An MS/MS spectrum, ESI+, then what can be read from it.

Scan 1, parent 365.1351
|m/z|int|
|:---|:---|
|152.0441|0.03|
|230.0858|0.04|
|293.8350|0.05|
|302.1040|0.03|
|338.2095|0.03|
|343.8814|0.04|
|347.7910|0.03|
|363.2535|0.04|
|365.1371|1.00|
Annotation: Ion formula probably C20H22NaO5+. This ion alone may not settle the call. It comes off at 6.1 min.

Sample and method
Acquired on: maXis
Run type: pooled QC
Study: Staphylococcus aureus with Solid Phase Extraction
